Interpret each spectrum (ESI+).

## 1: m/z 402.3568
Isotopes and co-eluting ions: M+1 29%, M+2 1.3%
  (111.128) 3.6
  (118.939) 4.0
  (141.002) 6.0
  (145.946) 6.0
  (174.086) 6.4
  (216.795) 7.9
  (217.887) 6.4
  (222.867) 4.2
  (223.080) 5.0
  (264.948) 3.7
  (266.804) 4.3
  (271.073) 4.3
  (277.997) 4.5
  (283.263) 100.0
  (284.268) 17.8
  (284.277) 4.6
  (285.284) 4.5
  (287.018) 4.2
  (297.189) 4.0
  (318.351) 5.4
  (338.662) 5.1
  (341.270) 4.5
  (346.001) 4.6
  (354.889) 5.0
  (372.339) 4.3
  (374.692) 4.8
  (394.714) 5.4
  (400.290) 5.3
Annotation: Ion formula probably C23H48NO4+. (p = 0.55). It comes off at 507 s. Collision energy 15.
Peak assignments: 283.263 C18H35O2+

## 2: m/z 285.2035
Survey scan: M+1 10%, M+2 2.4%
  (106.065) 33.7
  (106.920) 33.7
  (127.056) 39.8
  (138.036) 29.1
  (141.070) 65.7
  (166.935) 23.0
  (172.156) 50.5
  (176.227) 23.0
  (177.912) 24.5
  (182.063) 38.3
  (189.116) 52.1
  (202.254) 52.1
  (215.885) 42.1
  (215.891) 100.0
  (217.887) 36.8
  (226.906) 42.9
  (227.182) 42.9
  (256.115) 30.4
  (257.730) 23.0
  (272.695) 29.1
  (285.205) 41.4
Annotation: Low-mass fragments fit 106.065 C7H8N+. No formula scored well. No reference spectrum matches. It comes off at 485 s. Collision energy 15.

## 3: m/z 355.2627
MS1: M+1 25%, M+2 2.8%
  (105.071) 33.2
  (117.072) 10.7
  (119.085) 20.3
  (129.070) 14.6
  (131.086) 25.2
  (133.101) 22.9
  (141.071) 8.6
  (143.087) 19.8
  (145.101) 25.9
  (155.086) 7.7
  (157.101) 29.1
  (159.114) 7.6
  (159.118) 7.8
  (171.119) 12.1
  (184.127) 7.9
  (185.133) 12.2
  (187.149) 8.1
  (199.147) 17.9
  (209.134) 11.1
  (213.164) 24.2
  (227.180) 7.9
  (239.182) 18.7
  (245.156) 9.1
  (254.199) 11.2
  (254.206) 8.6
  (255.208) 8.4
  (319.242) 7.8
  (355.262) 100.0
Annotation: Ion formula probably C24H35O2+. (p = 0.86). It comes off at 448 s. Collision energy 15.
Peak assignments: 355.262 precursor; 319.242 C24H31+; 245.156 C16H21O2+; 227.180 C17H23+; 213.164 C16H21+; 209.134 C16H17+; 199.147 C15H19+; 187.149 C14H19+; 185.133 C14H17+; 159.118 C12H15+; 157.101 C12H13+; 155.086 C12H11+; 145.101 C11H13+; 143.087 C11H11+; 141.071 C11H9+; 133.101 C10H13+; 131.086 C10H11+; 129.070 C10H9+; 119.085 C9H11+; 105.071 C8H9+

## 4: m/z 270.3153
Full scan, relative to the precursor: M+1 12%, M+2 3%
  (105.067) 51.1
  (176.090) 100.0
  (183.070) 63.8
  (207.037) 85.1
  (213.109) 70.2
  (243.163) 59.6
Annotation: Ion formula probably C18H40N+. Much of the strong signal is not assigned to this ion. It comes off at 509 s. Collision energy 15.

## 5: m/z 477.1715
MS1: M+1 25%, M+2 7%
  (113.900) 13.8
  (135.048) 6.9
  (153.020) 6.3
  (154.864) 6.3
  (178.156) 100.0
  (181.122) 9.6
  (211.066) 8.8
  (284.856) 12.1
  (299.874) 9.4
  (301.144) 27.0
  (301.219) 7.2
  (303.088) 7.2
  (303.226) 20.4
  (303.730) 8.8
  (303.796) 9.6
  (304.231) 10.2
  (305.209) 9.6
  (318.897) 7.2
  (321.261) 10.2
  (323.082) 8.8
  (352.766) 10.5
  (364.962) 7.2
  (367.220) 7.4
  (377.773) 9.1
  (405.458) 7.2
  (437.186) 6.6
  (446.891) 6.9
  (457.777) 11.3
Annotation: Ion formula C22H30NaO10+; adduct and structure open. A better scan would help confirm this. Much of the strong signal is not assigned to this ion. It comes off at 457 s. Collision energy 15.

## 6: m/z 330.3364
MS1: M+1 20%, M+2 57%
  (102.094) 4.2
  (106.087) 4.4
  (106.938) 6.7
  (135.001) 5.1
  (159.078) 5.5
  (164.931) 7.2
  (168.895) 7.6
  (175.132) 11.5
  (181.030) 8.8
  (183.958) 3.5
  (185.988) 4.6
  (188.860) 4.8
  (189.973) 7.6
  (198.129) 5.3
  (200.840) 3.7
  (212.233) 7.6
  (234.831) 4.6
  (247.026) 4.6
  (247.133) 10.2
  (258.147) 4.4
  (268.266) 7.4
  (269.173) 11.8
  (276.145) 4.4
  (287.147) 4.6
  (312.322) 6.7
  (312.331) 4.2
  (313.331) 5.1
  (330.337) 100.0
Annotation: Ion formula probably C20H44NO2+. It comes off at 496 s. Collision energy 15.

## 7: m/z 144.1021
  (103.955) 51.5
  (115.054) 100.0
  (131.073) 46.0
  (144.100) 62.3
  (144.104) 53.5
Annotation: Ion formula probably C7H14NO2+. Much of the strong signal is not assigned to this ion. The spectrum may be mixed. It comes off at 494 s. Collision energy 15.

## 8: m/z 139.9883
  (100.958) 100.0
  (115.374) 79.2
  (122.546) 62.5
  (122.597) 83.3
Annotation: Likely inorganic or metal-containing ion. A better scan would help confirm this. (p = 0.76). It comes off at 468 s. Collision energy 15.

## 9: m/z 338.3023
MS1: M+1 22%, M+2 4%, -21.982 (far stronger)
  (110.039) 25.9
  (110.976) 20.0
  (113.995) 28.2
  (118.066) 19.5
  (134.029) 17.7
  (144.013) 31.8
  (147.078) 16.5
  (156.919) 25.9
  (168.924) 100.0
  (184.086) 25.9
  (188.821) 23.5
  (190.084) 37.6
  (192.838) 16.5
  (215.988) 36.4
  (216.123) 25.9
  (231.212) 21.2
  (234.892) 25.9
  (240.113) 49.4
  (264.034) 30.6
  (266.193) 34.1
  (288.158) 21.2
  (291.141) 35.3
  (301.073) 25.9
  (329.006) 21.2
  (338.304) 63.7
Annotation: Ion formula probably C19H41NNaO2+. Another ion of the same compound would help confirm this. Much of the strong signal is not assigned to this ion. It comes off at 480 s. Collision energy 15.

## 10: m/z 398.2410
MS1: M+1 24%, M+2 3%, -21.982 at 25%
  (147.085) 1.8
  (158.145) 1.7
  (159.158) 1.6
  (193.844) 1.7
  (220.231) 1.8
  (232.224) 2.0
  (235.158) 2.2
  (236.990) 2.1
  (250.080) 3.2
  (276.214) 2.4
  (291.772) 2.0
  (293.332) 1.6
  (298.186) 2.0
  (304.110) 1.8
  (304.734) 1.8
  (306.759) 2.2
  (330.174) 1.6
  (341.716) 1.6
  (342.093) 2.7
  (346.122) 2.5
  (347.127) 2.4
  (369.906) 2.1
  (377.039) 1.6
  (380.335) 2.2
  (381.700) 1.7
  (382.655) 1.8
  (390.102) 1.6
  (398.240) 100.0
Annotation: Ion formula probably C21H33N3NaO3+. Another ion of the same compound would help confirm this. It comes off at 468 s. Collision energy 15.

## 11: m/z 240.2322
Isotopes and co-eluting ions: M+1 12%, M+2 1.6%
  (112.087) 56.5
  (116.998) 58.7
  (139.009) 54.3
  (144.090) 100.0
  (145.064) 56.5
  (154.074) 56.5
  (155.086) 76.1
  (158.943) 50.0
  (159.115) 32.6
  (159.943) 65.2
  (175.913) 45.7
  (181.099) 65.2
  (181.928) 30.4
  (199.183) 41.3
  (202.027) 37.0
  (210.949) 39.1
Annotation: Ion formula C15H30NO+; adduct and structure open. A better scan would help confirm this. Much of the strong signal is not assigned to this ion. It comes off at 450 s. Collision energy 15.

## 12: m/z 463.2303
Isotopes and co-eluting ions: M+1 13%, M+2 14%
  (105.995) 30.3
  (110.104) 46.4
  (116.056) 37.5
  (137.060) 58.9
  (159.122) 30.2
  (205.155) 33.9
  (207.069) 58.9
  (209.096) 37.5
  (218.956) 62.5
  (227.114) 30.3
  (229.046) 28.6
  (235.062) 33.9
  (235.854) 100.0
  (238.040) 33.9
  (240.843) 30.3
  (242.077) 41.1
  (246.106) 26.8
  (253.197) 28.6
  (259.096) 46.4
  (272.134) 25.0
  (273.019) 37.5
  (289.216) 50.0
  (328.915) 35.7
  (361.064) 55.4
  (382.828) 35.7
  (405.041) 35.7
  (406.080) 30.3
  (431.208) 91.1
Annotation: Ion formula probably C25H35O8+. A better scan would help confirm this. Much of the strong signal is not assigned to this ion. It comes off at 462 s. Collision energy 15.

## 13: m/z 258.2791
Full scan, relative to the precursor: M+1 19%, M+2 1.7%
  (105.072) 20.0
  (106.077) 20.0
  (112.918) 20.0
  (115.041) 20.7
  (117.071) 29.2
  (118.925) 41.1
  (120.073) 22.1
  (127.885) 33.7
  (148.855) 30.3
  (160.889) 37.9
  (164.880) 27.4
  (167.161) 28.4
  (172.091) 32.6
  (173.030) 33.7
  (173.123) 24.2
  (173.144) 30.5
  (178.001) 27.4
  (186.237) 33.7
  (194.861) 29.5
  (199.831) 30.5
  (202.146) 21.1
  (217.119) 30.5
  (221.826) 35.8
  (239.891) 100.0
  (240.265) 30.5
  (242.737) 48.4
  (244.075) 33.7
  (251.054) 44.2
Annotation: Ion formula probably C16H36NO+. A better scan would help confirm this. Much of the strong signal is not assigned to this ion. It comes off at 484 s. Collision energy 15.

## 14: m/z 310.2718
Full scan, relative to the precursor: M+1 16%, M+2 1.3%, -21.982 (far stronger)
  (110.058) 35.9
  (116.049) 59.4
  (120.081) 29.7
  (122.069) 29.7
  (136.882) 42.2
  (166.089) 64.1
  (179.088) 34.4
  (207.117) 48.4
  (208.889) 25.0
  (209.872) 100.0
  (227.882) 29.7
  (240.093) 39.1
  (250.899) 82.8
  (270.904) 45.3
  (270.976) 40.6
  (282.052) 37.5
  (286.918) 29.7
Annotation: Ion formula probably C17H37NNaO2+. Another ion of the same compound would help confirm this. Much of the strong signal is not assigned to this ion. It comes off at 453 s. Collision energy 15.

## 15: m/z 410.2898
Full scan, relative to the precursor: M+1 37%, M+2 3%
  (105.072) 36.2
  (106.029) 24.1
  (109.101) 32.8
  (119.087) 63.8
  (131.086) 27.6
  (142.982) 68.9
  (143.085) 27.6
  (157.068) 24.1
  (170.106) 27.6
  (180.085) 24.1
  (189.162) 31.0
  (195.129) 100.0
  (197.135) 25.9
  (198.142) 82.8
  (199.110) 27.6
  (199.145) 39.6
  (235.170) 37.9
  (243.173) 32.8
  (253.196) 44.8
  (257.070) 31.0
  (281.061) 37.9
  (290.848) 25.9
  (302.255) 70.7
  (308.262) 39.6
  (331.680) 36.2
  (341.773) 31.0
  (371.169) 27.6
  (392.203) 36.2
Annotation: Ion formula probably C23H40NO5+. A better scan would help confirm this. Much of the strong signal is not assigned to this ion. It comes off at 454 s. Collision energy 15.

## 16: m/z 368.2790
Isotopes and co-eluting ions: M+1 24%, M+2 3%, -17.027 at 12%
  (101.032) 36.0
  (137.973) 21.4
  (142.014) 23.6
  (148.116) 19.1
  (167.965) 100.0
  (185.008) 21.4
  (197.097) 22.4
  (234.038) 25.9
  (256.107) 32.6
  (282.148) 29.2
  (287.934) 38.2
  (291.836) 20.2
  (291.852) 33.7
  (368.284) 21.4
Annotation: Ion formula probably C21H38NO4+. A better scan would help confirm this. Much of the strong signal is not assigned to this ion. It comes off at 461 s. Collision energy 15.

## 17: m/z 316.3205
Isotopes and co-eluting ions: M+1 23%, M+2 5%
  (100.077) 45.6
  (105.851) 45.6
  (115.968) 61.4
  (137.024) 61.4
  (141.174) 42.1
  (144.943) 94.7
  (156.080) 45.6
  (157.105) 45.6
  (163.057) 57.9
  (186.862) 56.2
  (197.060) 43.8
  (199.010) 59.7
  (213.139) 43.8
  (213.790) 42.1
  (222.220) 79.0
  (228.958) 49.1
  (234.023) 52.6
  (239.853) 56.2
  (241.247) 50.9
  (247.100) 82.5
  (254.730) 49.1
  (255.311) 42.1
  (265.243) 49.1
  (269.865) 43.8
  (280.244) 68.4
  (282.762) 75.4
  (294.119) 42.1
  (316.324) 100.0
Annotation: Ion formula probably C19H42NO2+. A better scan would help confirm this. Much of the strong signal is not assigned to this ion. It comes off at 471 s. Collision energy 15.

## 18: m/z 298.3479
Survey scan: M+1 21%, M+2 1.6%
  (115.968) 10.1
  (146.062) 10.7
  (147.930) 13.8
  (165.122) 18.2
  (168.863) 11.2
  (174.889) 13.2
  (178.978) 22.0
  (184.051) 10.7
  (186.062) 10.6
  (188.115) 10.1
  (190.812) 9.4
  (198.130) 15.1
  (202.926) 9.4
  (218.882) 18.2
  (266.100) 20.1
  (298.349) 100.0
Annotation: Ion formula probably C20H44N+. A better scan would help confirm this. Much of the strong signal is not assigned to this ion. It comes off at 514 s. Collision energy 15.

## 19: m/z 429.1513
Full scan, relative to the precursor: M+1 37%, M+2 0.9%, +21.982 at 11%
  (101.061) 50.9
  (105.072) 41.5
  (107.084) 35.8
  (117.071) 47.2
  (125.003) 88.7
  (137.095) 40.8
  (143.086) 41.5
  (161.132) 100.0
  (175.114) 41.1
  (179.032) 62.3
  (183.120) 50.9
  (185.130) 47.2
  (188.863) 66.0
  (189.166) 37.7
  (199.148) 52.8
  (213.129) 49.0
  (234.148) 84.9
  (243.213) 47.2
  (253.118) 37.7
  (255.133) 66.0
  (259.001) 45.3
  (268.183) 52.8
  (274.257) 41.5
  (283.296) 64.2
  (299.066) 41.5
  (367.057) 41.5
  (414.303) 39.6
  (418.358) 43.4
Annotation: Ion formula probably C21H26NaO8+. It comes off at 458 s. Collision energy 15.

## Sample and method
Mass spectrometer: Waters SYNAPT G2-S
